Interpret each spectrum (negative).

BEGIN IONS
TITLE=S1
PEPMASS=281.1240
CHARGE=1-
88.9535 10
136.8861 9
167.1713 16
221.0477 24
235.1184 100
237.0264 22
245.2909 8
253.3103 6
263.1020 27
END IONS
Losses from the precursor: CH2O2 to 235.1184. Formula candidates: C11H21O8- (22% of fragment height). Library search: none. Observed at 2067 s. CE 35.

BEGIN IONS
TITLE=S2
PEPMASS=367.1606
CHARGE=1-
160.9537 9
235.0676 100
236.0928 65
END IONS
The ion is C15H27O10-. This scan alone may not settle the call. Observed at 2053 s. CE 35.

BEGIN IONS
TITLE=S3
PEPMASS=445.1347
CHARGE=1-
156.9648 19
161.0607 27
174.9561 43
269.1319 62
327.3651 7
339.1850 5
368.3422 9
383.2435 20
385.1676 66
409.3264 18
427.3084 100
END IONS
The ion is C19H25O12-. This scan alone may not settle the call. Much of the strong signal is not assigned to this ion. Observed at 2059 s. CE 35.

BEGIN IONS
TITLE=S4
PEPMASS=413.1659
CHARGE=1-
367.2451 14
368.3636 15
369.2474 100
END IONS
Ion formula probably C16H29O12-. Another ion of the same compound would help confirm this. Much of the strong signal is not assigned to this ion. Observed at 2055 s. CE 35.

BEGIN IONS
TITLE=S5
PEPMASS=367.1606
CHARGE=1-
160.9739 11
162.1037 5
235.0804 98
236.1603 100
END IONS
The ion is C15H27O10-. This scan alone may not settle the call. Observed at 2054 s. CE 35.

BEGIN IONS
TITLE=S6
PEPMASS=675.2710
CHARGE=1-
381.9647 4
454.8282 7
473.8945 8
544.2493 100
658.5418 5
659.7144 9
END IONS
Formula candidates: C34H41F2N2O10- (52% of fragment height); C40H39N2O8- (44% of fragment height). Top candidate: [M-H]- of C34H42F2N2O10. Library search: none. Observed at 2064 s. CE 35.

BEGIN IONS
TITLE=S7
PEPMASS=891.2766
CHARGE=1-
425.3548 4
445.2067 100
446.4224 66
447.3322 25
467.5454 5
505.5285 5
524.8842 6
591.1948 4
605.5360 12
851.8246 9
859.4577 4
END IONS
Ion formula probably C38H51O24-. Observed at 2051 s. CE 35.

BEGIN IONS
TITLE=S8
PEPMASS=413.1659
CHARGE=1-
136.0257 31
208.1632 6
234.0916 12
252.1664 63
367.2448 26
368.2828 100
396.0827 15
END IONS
Ion formula probably C16H29O12-. Another ion of the same compound would help confirm this. Much of the strong signal is not assigned to this ion. Observed at 2040 s. CE 35.

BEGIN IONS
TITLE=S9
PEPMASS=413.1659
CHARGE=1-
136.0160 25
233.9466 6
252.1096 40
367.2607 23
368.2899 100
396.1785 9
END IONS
Ion formula probably C16H29O12-. Another ion of the same compound would help confirm this. Much of the strong signal is not assigned to this ion. Observed at 2036 s. CE 35.

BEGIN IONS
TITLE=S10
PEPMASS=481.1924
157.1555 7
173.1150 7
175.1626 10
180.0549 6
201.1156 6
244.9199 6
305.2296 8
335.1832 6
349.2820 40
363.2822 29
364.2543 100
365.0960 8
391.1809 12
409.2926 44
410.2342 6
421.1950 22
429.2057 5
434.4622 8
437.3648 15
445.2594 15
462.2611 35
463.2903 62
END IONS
Ion formula probably C20H33O13-. Much of the strong signal is not assigned to this ion. Observed at 2050 s. CE 35.

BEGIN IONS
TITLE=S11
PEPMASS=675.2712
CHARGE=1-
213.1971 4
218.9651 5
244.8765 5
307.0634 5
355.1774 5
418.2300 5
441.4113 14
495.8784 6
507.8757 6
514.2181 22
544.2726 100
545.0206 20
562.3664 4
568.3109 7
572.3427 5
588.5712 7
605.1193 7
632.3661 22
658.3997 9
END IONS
Formula candidates: C40H39N2O8- (37% of fragment height). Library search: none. Observed at 2068 s. CE 35.

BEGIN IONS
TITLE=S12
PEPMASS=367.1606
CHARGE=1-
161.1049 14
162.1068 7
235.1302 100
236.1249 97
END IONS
The ion is C15H27O10-. This scan alone may not settle the call. Much of the strong signal is not assigned to this ion. Observed at 2048 s. CE 35.

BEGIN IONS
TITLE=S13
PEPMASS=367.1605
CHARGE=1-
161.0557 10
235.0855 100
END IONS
The ion is C15H27O10-. This scan alone may not settle the call. Much of the strong signal is not assigned to this ion. Observed at 2036 s. CE 35.

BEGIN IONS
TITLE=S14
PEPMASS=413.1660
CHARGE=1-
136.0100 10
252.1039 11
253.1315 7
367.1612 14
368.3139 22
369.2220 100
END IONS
Losses from the precursor: CH2O2 to 367.1612. The ion is C16H29O12-. Another ion of the same compound would help confirm this. Much of the strong signal is not assigned to this ion. Observed at 2052 s. CE 35.

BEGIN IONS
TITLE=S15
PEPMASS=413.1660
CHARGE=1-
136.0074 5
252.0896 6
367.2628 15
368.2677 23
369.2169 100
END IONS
The ion is C16H29O12-. Another ion of the same compound would help confirm this. Much of the strong signal is not assigned to this ion. Observed at 2053 s. CE 35.

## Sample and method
Listed for the study as a whole: Petroselinum crispum, blank sample
MS platform: LTQ-FT (Thermo Fisher Scientific)
This injection: organism: Petroselinum crispum; treatment: cultivation shelf grown; cultivar: Paramount; tissue: shoot
Title: LC-MS analysis of parsley
Repository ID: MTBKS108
